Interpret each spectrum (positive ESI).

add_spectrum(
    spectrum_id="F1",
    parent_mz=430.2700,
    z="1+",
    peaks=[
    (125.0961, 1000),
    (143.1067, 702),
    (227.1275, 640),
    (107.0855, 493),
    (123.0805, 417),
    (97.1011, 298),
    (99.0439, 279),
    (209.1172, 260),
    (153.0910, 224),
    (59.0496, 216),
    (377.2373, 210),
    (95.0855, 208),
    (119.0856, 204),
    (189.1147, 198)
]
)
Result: By mass alone: 119.0856 C9H11+, 107.0855 C8H11+, 97.1011 C7H13+, 95.0855 C7H11+, 59.0496 C3H7O+. Tentative formulas, best first: C24H36N3O4+ 0.10. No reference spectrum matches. It comes off at 220 s.

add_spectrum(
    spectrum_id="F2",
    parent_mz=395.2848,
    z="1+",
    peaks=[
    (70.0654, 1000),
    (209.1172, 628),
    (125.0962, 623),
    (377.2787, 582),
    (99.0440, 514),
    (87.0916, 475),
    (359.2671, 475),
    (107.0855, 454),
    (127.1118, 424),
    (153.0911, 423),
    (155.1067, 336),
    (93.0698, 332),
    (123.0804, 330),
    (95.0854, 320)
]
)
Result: By mass alone: 107.0855 C8H11+, 95.0854 C7H11+, 93.0698 C7H9+, 87.0916 C4H11N2+, 70.0654 C4H8N+. No confident formula. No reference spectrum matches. It comes off at 221 s.

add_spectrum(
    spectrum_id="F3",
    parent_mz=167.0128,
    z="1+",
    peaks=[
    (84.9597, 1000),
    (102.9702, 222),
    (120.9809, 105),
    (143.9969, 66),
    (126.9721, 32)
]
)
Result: Reads as inorganic or metal-containing ion. It comes off at 221 s.

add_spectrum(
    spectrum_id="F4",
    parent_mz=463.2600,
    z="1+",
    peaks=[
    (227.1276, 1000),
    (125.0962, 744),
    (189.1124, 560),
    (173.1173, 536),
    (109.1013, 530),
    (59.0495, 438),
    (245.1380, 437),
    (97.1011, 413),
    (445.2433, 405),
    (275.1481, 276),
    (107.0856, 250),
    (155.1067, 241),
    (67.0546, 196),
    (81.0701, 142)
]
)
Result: By mass alone: 109.1013 C8H13+, 107.0856 C8H11+, 97.1011 C7H13+, 81.0701 C6H9+, 67.0546 C5H7+, 59.0495 C3H7O+. No confident formula. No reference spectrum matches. It comes off at 221 s.

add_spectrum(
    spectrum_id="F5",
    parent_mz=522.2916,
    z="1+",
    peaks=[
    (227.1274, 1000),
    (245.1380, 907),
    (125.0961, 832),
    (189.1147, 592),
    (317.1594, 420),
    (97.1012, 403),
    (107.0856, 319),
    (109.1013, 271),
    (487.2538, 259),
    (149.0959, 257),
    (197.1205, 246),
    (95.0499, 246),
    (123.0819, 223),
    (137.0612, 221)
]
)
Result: Best ion formula, uncertain: C24H44NO11+. It comes off at 222 s.
Assigned peaks: 95.0499 = C6H7O+ | 97.1012 = C7H13+ | 107.0856 = C8H11+ | 109.1013 = C8H13+ | 123.0819 = C8H11O+ | 125.0961 = C8H13O+ | 149.0959 = C10H13O+ | 227.1274 = C12H19O4+ | 245.1380 = C12H21O5+ | 317.1594 = C15H25O7+ | 487.2538 = C24H39O10+ (loss of H2O + NH3)

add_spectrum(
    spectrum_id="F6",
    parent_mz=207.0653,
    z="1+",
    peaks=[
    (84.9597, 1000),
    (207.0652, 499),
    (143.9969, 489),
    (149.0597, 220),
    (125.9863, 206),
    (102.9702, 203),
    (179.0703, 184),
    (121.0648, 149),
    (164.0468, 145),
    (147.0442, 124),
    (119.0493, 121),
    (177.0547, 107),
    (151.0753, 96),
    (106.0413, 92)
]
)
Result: Best ion formula, uncertain: C11H11O4+. Some main peaks are unassigned, so the spectrum may be mixed. It comes off at 222 s.

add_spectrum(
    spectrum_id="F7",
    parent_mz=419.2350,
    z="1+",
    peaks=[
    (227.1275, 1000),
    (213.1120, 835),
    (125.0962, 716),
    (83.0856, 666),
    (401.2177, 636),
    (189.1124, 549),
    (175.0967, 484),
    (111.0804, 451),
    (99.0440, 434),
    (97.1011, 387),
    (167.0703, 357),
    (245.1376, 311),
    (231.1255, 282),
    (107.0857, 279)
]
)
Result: By mass alone: 107.0857 C8H11+, 97.1011 C7H13+, 83.0856 C6H11+. No confident formula. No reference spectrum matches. It comes off at 222 s.

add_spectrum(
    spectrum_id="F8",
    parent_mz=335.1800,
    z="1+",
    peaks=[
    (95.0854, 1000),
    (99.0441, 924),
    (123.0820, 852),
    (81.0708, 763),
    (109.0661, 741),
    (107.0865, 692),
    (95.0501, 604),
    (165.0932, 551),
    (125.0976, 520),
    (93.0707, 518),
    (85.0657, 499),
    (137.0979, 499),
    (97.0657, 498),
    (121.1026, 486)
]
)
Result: By mass alone: 121.1026 C9H13+, 109.0661 C7H9O+, 107.0865 C8H11+, 95.0854 C7H11+, 95.0501 C6H7O+, 93.0707 C7H9+, 81.0708 C6H9+. No confident formula. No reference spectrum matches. It comes off at 222 s.

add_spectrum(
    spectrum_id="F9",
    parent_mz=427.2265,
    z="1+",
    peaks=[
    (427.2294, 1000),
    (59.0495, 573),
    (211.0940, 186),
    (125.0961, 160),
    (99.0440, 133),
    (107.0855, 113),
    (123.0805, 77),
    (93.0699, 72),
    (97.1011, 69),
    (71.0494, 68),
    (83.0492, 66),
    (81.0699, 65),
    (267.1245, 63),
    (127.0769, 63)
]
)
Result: Likely formula C20H36O8 ([M+Na]+, ion C20H36NaO8+). It comes off at 223 s.
Assigned peaks: 59.0495 = C3H7O+ | 71.0494 = C4H7O+ | 81.0699 = C6H9+ | 83.0492 = C5H7O+ | 93.0699 = C7H9+ | 97.1011 = C7H13+ | 99.0440 = C5H7O2+ | 107.0855 = C8H11+ | 123.0805 = C8H11O+ | 125.0961 = C8H13O+ | 211.0940 = C9H16NaO4+ | 427.2294 = precursor

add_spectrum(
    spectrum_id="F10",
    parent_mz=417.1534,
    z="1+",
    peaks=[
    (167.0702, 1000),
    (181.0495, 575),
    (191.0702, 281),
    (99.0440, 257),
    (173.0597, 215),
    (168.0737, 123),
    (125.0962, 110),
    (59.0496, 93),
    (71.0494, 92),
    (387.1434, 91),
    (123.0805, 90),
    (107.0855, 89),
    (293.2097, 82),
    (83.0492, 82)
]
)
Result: Likely formula C22H24O8 ([M+H]+, ion C22H25O8+). It comes off at 223 s.
Assigned peaks: 59.0496 = C3H7O+ | 71.0494 = C4H7O+ | 83.0492 = C5H7O+ | 99.0440 = C5H7O2+ | 107.0855 = C8H11+ | 123.0805 = C8H11O+ | 125.0962 = C8H13O+ | 167.0702 = C9H11O3+ | 173.0597 = C11H9O2+ | 181.0495 = C9H9O4+ | 191.0702 = C11H11O3+ | 387.1434 = C21H23O7+ (loss of CH2O)
Ranked candidates: COc1cc(C2OCC3C(c4cc(OC)c5c(c4)OCO5)OCC23)cc(OC)c1O as [M+H]+ (0.07) | COc1cc(C2OCC3C(c4cc(OC)c(O)c(OC)c4)OCC23)cc(C=O)c1O as [M+H]+ (0.04) | Ciwujiatone, COc1cc(C(=O)C2COC(c3cc(OC)c(O)c(OC)c3)C2CO)cc(OC)c1O as [M+H-H2O]+ (0.04) | 1-Acetoxypinoresinol, COc1cc(C2OCC3(OC(C)=O)C(c4ccc(O)c(OC)c4)OCC23)ccc1O as [M+H]+ (0.04) | something else (0.81)

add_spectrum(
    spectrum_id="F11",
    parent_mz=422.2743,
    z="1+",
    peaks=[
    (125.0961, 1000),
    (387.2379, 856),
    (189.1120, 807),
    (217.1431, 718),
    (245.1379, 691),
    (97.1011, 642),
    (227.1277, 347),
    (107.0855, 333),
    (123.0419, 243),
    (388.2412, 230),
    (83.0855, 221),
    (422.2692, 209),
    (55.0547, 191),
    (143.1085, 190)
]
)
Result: Best ion formula, uncertain: C20H40NO8+. It comes off at 224 s.
Assigned peaks: 55.0547 = C4H7+ | 83.0855 = C6H11+ | 97.1011 = C7H13+ | 107.0855 = C8H11+ | 125.0961 = C8H13O+ | 189.1120 = C9H17O4+ | 217.1431 = C11H21O4+ | 227.1277 = C12H19O4+ | 245.1379 = C12H21O5+ | 387.2379 = C20H35O7+ (loss of H2O + NH3)

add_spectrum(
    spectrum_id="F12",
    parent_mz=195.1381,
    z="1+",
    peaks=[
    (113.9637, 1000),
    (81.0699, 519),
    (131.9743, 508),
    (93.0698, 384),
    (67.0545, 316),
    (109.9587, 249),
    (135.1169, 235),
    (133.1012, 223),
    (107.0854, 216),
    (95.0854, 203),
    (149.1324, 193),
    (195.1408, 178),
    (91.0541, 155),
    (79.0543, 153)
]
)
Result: The ion is C12H19O2+. It comes off at 224 s.
Assigned peaks: 67.0545 = C5H7+ | 79.0543 = C6H7+ | 81.0699 = C6H9+ | 91.0541 = C7H7+ | 93.0698 = C7H9+ | 95.0854 = C7H11+ | 107.0854 = C8H11+ (loss of C4H8O2) | 133.1012 = C10H13+ (loss of C2H6O2) | 135.1169 = C10H15+ (loss of C2H4O2) | 149.1324 = C11H17+ (loss of CH2O2)

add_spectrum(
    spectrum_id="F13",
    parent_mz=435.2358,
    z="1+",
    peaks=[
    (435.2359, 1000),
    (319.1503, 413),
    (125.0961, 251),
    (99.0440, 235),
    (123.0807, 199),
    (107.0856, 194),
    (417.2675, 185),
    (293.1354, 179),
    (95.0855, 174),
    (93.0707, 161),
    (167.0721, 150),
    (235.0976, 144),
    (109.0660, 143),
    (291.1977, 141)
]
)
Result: Best ion formula, uncertain: C24H35O7+. This scan alone may not settle the call. It comes off at 225 s.
Assigned peaks: 93.0707 = C7H9+ | 95.0855 = C7H11+ | 99.0440 = C5H7O2+ | 107.0856 = C8H11+ | 109.0660 = C7H9O+ | 123.0807 = C8H11O+ | 125.0961 = C8H13O+ | 235.0976 = C13H15O4+ | 291.1977 = C18H27O3+ | 435.2359 = precursor

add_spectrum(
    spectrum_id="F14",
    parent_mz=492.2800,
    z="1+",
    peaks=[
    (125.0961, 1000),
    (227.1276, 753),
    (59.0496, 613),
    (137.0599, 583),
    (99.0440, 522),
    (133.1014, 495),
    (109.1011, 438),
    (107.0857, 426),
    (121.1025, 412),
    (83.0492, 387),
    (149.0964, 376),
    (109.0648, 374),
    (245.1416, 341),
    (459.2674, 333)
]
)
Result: Best ion formula, uncertain: C23H42NO10+. This scan alone may not settle the call. It comes off at 225 s.
Assigned peaks: 59.0496 = C3H7O+ | 83.0492 = C5H7O+ | 99.0440 = C5H7O2+ | 107.0857 = C8H11+ | 109.0648 = C7H9O+ | 109.1011 = C8H13+ | 121.1025 = C9H13+ | 125.0961 = C8H13O+ | 133.1014 = C10H13+ | 137.0599 = C8H9O2+ | 149.0964 = C10H13O+ | 227.1276 = C12H19O4+

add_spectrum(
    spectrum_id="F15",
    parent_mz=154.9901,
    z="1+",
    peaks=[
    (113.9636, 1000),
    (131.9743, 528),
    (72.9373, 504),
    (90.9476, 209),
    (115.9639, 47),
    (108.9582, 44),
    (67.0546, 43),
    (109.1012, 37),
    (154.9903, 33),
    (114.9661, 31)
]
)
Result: Reads as inorganic or metal-containing ion. It comes off at 226 s.

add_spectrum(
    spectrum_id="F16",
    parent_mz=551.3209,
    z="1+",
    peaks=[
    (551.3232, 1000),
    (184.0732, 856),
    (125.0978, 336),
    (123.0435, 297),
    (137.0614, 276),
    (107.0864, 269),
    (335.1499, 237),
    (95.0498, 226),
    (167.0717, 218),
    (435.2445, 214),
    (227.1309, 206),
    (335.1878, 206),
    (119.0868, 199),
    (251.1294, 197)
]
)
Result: By mass alone: 107.0864 C8H11+. No confident formula. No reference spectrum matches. It comes off at 226 s.

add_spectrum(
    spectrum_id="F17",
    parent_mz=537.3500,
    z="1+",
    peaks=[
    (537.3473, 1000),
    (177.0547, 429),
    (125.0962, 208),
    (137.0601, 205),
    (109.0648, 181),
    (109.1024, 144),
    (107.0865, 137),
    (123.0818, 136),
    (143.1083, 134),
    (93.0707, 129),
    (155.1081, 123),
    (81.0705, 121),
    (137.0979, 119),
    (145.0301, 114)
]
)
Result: By mass alone: 155.1081 C9H15O2+, 123.0818 C8H11O+, 109.1024 C8H13+, 107.0865 C8H11+, 93.0707 C7H9+, 81.0705 C6H9+. No confident formula. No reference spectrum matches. It comes off at 226 s.

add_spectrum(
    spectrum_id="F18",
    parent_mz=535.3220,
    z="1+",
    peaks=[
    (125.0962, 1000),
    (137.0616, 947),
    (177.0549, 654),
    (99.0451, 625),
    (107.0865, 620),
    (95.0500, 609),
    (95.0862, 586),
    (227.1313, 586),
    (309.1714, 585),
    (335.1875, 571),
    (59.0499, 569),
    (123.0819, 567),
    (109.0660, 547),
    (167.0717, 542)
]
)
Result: Best ion formula, uncertain: C25H47N2O10+. Another ion of the same compound would help confirm this. It comes off at 226 s.
Assigned peaks: 59.0499 = C3H7O+ | 95.0500 = C6H7O+ | 95.0862 = C7H11+ | 99.0451 = C5H7O2+ | 107.0865 = C8H11+ | 109.0660 = C7H9O+ | 125.0962 = C8H13O+ | 167.0717 = C9H11O3+ | 177.0549 = C10H9O3+

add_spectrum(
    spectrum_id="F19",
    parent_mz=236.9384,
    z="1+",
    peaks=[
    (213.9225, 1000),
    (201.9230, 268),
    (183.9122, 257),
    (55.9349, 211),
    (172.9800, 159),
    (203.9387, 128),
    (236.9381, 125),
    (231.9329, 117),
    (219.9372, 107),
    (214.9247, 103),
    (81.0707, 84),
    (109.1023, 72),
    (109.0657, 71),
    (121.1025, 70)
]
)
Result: Reads as inorganic or metal-containing ion. It comes off at 227 s.

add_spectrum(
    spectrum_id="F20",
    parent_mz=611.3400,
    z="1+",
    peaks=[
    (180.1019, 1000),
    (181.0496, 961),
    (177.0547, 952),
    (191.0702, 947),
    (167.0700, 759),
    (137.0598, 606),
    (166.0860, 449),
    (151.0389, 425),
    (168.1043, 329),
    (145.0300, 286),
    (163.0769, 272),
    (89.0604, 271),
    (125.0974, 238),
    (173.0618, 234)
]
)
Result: Likely formula C33H46N4O7 ([M+H]+, ion C33H47N4O7+). This scan alone may not settle the call. It comes off at 227 s.
Assigned peaks: 125.0974 = C8H13O+ | 137.0598 = C8H9O2+ | 151.0389 = C8H7O3+ | 166.0860 = C9H12NO2+ | 167.0700 = C9H11O3+ | 177.0547 = C10H9O3+ | 180.1019 = C10H14NO2+ | 191.0702 = C11H11O3+

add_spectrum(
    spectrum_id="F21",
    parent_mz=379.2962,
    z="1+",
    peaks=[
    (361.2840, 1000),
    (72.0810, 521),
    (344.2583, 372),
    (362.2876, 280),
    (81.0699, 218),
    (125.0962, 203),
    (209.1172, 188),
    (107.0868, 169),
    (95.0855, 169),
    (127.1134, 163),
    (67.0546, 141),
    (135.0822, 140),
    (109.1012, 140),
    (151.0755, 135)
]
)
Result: Best ion formula, uncertain: C22H39N2O3+. This scan alone may not settle the call. It comes off at 227 s.
Assigned peaks: 67.0546 = C5H7+ | 72.0810 = C4H10N+ | 81.0699 = C6H9+ | 95.0855 = C7H11+ | 107.0868 = C8H11+ | 109.1012 = C8H13+ | 125.0962 = C8H13O+ | 151.0755 = C9H11O2+ | 209.1172 = C12H17O3+ | 344.2583 = C22H34NO2+ (loss of H2O + NH3) | 361.2840 = C22H37N2O2+ (loss of H2O)

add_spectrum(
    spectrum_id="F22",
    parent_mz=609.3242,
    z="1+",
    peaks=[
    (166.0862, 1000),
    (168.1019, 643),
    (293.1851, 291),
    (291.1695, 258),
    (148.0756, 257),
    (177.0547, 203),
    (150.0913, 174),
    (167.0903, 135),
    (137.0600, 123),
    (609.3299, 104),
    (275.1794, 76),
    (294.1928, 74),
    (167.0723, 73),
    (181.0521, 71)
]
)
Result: Likely formula C33H44N4O7 ([M+H]+, ion C33H45N4O7+). It comes off at 227 s.
Assigned peaks: 137.0600 = C8H9O2+ | 148.0756 = C9H10NO+ | 150.0913 = C9H12NO+ | 166.0862 = C9H12NO2+ | 168.1019 = C9H14NO2+ | 177.0547 = C10H9O3+ | 275.1794 = C21H23+ | 291.1695 = C16H23N2O3+ | 293.1851 = C16H25N2O3+ | 294.1928 = C13H28NO6+ | 609.3299 = precursor
Ranked candidates for C33H44N4O7 [M+H]+: CCC1=C(C)C(Cc2[nH]c(Cc3[nH]c(CC4NC(=O)C(C)=C4CCO)c(C)c3CCC(=O)O)c(CCC(=O)O)c2C)NC1=O (0.10) | something else (0.90)

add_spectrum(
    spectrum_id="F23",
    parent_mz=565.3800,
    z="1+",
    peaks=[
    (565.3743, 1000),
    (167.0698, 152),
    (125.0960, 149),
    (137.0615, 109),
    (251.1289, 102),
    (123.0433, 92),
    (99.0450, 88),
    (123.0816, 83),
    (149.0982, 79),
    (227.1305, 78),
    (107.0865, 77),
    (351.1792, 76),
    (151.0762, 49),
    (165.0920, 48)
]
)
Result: By mass alone: 123.0816 C8H11O+, 107.0865 C8H11+, 99.0450 C5H7O2+. No confident formula. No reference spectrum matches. It comes off at 228 s.

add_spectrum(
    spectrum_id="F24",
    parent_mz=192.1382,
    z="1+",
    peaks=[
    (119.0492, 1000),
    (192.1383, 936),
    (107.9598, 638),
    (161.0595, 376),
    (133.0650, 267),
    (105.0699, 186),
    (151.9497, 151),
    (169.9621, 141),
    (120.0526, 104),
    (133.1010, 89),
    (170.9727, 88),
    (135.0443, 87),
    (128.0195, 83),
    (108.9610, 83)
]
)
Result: The ion is C12H18NO+. This scan alone may not settle the call. It comes off at 228 s.
Assigned peaks: 105.0699 = C8H9+ (loss of C4H9NO) | 119.0492 = C8H7O+ (loss of C4H11N) | 133.0650 = C9H9O+ (loss of C3H9N) | 133.1010 = C10H13+ (loss of C2H5NO) | 192.1383 = precursor

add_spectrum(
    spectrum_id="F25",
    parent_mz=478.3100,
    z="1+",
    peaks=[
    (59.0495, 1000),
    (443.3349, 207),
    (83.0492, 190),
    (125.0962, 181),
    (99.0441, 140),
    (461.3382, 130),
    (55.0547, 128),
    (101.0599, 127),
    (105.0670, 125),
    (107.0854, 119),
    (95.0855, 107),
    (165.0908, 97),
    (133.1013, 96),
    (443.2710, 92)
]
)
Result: By mass alone: 133.1013 C10H13+, 107.0854 C8H11+, 95.0855 C7H11+, 59.0495 C3H7O+, 55.0547 C4H7+. Tentative formulas, best first: C26H44N3O3S+ 0.08. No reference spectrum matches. It comes off at 229 s.

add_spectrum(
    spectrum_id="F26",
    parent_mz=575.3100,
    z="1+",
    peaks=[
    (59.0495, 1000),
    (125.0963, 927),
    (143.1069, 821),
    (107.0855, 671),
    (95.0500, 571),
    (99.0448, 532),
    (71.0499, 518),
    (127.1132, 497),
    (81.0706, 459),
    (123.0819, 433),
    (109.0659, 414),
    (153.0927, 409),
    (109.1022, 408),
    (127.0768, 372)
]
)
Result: By mass alone: 127.1132 C8H15O+, 127.0768 C7H11O2+, 123.0819 C8H11O+, 109.1022 C8H13+, 109.0659 C7H9O+, 107.0855 C8H11+, 81.0706 C6H9+, 59.0495 C3H7O+. No confident formula. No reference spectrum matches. It comes off at 229 s.

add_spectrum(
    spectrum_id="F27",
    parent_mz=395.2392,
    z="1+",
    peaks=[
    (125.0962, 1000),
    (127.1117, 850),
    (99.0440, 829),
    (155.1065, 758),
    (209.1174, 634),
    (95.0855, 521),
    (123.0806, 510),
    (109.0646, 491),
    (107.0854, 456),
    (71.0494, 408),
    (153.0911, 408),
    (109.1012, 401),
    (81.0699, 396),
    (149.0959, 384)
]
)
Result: Best ion formula, uncertain: C22H35O6+. It comes off at 230 s.
Assigned peaks: 71.0494 = C4H7O+ | 81.0699 = C6H9+ | 95.0855 = C7H11+ | 99.0440 = C5H7O2+ | 107.0854 = C8H11+ | 109.0646 = C7H9O+ | 109.1012 = C8H13+ | 123.0806 = C8H11O+ | 125.0962 = C8H13O+ | 127.1117 = C8H15O+ | 149.0959 = C10H13O+ | 153.0911 = C9H13O2+ | 155.1065 = C9H15O2+ | 209.1174 = C12H17O3+

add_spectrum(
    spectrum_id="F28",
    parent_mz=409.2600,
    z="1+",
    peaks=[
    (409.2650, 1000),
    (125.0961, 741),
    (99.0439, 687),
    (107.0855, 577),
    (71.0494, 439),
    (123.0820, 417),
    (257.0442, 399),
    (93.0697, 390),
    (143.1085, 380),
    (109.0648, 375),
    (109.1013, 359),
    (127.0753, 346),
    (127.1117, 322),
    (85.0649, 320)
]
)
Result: By mass alone: 109.1013 C8H13+, 107.0855 C8H11+, 93.0697 C7H9+. No confident formula. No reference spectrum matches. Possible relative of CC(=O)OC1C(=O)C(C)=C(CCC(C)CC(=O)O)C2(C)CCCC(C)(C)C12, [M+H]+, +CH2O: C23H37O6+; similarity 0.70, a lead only. It comes off at 230 s.

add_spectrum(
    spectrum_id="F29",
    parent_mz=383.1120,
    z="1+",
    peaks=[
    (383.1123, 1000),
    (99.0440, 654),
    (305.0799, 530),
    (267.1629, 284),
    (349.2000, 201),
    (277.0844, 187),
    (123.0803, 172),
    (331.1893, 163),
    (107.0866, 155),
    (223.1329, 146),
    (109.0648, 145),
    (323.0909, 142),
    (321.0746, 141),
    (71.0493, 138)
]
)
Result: Likely formula C21H18O7 ([M+H]+, ion C21H19O7+). It comes off at 231 s.
Assigned peaks: 71.0493 = C4H7O+ | 99.0440 = C5H7O2+ | 107.0866 = C8H11+ | 109.0648 = C7H9O+ | 123.0803 = C8H11O+ | 277.0844 = C18H13O3+ | 305.0799 = C19H13O4+ (loss of C2H6O3) | 321.0746 = C19H13O5+ (loss of C2H6O2) | 323.0909 = C19H15O5+ (loss of C2H4O2) | 383.1123 = precursor

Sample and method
Organism: Homo sapiens
MS platform: Q Exactive
Preparation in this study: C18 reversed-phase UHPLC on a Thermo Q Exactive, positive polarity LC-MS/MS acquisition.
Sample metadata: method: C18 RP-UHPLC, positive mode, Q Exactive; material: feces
Study: ONR HumanStudy
Keywords: Sleep
Repository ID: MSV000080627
